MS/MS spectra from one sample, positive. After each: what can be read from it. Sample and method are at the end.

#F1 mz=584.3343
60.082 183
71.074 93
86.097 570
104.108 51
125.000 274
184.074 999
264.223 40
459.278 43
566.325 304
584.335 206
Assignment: Tentatively the lipid LPC 22:6;O (C30H50NO8P, [M+H]+). (p = 0.58). Retention time: 457 s.
Assigned peaks: 584.335 C30H51NO8P+ precursor; 566.325 C30H49NO7P+ loss of H2O; 184.074 C5H15NO4P+; 125.000 C2H6O4P+; 104.108 C5H14NO+; 86.097 C5H12N+; 60.082 C3H10N+

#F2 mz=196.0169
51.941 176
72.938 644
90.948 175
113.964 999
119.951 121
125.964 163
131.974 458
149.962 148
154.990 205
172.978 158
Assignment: Likely inorganic or metal-containing ion. (p = 0.80). Retention time: 479 s.

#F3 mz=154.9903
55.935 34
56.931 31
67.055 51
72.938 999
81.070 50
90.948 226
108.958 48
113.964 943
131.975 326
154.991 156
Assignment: Likely inorganic or metal-containing ion. (p = 0.80). Retention time: 498 s.

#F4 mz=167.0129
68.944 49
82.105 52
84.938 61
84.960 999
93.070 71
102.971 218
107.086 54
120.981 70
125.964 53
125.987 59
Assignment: Likely inorganic or metal-containing ion. (p = 0.80). Retention time: 457 s.

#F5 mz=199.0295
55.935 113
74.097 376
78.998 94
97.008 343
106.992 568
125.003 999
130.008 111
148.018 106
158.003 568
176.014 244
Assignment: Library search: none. No confident formula. Retention time: 486 s.

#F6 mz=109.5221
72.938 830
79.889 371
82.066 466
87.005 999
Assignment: Likely inorganic or metal-containing ion. This scan alone may not settle the call. (p = 0.77). Retention time: 456 s.

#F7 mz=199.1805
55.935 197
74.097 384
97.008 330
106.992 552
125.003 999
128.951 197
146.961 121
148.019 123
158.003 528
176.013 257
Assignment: Tentative composition C11H23N2O+. This scan alone may not settle the call. Much of the strong signal is not assigned to this ion. Retention time: 462 s.

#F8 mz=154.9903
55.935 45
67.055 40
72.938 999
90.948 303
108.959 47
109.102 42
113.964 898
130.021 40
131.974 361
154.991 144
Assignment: Likely inorganic or metal-containing ion. (p = 0.80). Retention time: 455 s.

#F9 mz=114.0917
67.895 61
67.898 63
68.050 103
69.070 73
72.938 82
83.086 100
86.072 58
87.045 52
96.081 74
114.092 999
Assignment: Likely Caprolactam, OC1=NCCCCC1 (C6H11NO, [M+H]+). Retention time: 454 s.

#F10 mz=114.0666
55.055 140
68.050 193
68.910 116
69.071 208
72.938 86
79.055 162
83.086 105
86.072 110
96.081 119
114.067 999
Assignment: The ion is C4H8N3O+. Retention time: 503 s.

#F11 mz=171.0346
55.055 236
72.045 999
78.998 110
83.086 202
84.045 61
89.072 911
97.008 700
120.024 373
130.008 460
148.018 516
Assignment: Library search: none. No confident formula. Retention time: 460 s.

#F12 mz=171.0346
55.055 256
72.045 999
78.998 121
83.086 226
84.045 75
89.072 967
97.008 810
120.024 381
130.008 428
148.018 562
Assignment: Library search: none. No confident formula. Retention time: 493 s.

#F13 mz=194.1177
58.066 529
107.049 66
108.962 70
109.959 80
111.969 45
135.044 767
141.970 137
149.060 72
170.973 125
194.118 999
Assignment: Tentatively (4-carboxyphenyl)methyl-trimethylazanium, C[N+](C)(C)Cc1ccc(C(=O)O)cc1 (C11H16NO2, [M]+). (p = 0.55). Retention time: 461 s.
Ranked candidates for C11H16NO2 [M]+: (4-carboxyphenyl)methyl-trimethylazanium, C[N+](C)(C)Cc1ccc(C(=O)O)cc1 (55%); (3-carboxyphenyl)methyl-trimethylazanium, C[N+](C)(C)Cc1cccc(C(=O)O)c1 (6%); other (39%)
Assigned peaks: 194.118 C11H16NO2+ precursor; 149.060 C9H9O2+ loss of C2H7N; 135.044 C8H7O2+ loss of C3H9N; 107.049 C7H7O+ loss of C4H9NO; 58.066 C3H8N+

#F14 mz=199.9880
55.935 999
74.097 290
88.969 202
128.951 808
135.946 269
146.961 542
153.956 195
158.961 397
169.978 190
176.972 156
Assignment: Likely inorganic or metal-containing ion. (p = 0.80). Retention time: 479 s.

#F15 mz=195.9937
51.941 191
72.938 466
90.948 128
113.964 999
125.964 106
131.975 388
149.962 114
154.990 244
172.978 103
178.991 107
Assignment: Likely inorganic or metal-containing ion. (p = 0.80). Retention time: 503 s.

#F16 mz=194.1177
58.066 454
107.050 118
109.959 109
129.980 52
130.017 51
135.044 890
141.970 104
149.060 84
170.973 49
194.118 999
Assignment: Tentatively (4-carboxyphenyl)methyl-trimethylazanium, C[N+](C)(C)Cc1ccc(C(=O)O)cc1 (C11H16NO2, [M]+). (p = 0.55). Retention time: 487 s.
Ranked candidates for C11H16NO2 [M]+: (4-carboxyphenyl)methyl-trimethylazanium, C[N+](C)(C)Cc1ccc(C(=O)O)cc1 (55%); (3-carboxyphenyl)methyl-trimethylazanium, C[N+](C)(C)Cc1cccc(C(=O)O)c1 (6%); other (39%)
Assigned peaks: 194.118 C11H16NO2+ precursor; 149.060 C9H9O2+ loss of C2H7N; 135.044 C8H7O2+ loss of C3H9N; 107.050 C7H7O+ loss of C4H9NO; 58.066 C3H8N+

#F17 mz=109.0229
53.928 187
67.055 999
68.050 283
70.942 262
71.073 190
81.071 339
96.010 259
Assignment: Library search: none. No confident formula. Retention time: 468 s.

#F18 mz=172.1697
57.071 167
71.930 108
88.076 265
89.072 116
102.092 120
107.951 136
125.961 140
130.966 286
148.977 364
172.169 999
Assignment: C10H22NO+; most likely C10H21NO as [M+H]+. No structure assigned. Retention time: 497 s.

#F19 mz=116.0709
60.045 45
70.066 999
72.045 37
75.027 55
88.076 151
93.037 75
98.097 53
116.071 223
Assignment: Tentatively Proline, O=C(O)C1CCCN1 (C5H9NO2, [M+H]+). (p = 0.63). Retention time: 476 s.
Ranked candidates for C5H9NO2 [M+H]+: Proline, O=C(O)C1CCCN1 (63%); other (37%)
Assigned peaks: 116.071 C5H10NO2+ precursor; 88.076 C4H10NO+ loss of CO; 70.066 C4H8N+ loss of CH2O2; 60.045 C2H6NO+ loss of C3H4O

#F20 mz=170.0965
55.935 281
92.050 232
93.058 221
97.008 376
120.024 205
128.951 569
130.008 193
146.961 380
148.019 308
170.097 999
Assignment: Tentative composition C12H12N+. Much of the strong signal is not assigned to this ion. Retention time: 453 s.

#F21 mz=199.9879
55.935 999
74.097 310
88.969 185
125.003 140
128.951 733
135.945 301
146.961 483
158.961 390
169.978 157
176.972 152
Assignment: Likely inorganic or metal-containing ion. (p = 0.80). Retention time: 452 s.

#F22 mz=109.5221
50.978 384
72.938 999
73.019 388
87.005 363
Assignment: Likely inorganic or metal-containing ion. This scan alone may not settle the call. (p = 0.62). Retention time: 490 s.

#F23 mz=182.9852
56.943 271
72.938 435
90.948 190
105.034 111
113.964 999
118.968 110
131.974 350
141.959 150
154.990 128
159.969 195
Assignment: Likely inorganic or metal-containing ion. (p = 0.80). Retention time: 457 s.

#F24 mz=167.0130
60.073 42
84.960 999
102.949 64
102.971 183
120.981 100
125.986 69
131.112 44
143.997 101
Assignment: Likely inorganic or metal-containing ion. (p = 0.80). Retention time: 503 s.

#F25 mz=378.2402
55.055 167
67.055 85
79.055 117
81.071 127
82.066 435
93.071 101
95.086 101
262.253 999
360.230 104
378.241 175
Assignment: The ion is C18H37NO5P+. Likely class: Organic phosphoric acids and derivatives. (p = 0.99). Retention time: 473 s.
Assigned peaks: 378.241 C18H37NO5P+ precursor; 360.230 C18H35NO4P+ loss of H2O; 95.086 C7H11+; 93.071 C7H9+; 82.066 C5H8N+; 81.071 C6H9+; 79.055 C6H7+; 67.055 C5H7+; 55.055 C4H7+

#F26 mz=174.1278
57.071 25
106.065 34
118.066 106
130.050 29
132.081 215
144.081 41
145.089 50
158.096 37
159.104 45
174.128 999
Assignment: Likely 2,2,4-Trimethyl-1,2-dihydroquinoline, CC1=CC(C)(C)Nc2ccccc21 (C12H15N, [M+H]+). Likely class: Quinolines and derivatives. (p = 0.85). Retention time: 505 s.
Ranked candidates for C12H15N [M+H]+: 2,2,4-Trimethyl-1,2-dihydroquinoline, CC1=CC(C)(C)Nc2ccccc21 (85%); other (15%)
Assigned peaks: 174.128 C12H16N+ precursor; 159.104 C11H13N+•; 158.096 C11H12N+ loss of CH4; 145.089 C10H11N+•; 144.081 C10H10N+ loss of C2H6; 132.081 C9H10N+ loss of C3H6; 118.066 C8H8N+ loss of C4H8; 106.065 C7H8N+ loss of C5H8; 57.071 C4H9+

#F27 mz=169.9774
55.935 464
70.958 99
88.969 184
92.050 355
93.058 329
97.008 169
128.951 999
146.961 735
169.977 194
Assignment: Likely inorganic or metal-containing ion. (p = 0.80). Retention time: 465 s.

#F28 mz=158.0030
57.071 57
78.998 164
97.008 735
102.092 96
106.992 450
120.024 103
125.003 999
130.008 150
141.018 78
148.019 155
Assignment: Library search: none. No confident formula. Mass differences fit CO to 130.008. Retention time: 455 s.

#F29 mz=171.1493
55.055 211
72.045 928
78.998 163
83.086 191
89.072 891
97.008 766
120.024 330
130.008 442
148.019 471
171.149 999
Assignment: C9H19N2O+; most likely C9H18N2O as [M+H]+. No structure assigned. (p = 0.79). Retention time: 457 s.
Ranked candidates for C9H18N2O [M+H]+: 3-Cyclohexyl-1,1-dimethylurea, CN(C)C(=O)NC1CCCCC1 (43%); other (57%)
Assigned peaks: 171.149 C9H19N2O+ precursor; 89.072 C3H9N2O+ loss of C6H10; 83.086 C6H11+ loss of C3H8N2O; 72.045 C3H6NO+ loss of C6H13N; 55.055 C4H7+

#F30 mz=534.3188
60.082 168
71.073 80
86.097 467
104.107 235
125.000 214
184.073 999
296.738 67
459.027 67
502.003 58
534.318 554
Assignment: Probably PC 18:2, C26H48NO8P, as [M+H]+. (p = 0.71). Retention time: 456 s.
Assigned peaks: 534.318 C26H49NO8P+ precursor; 184.073 C5H15NO4P+; 125.000 C2H6O4P+; 104.107 C5H14NO+; 86.097 C5H12N+; 60.082 C3H10N+

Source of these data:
Species: Mus musculus
Mass spectrometer: Q Exactive
Preparation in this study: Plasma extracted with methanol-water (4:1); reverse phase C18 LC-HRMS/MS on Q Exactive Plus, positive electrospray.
Treatment: control diet
Extract: methanol-water (4:1)
Method: C18 positive, Q Exactive Plus
Health: healthy
Material: blood plasma
Strain: C57Bl/6j
Project: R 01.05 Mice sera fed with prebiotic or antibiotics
Tags: C57Bl/6, Mice, plasma
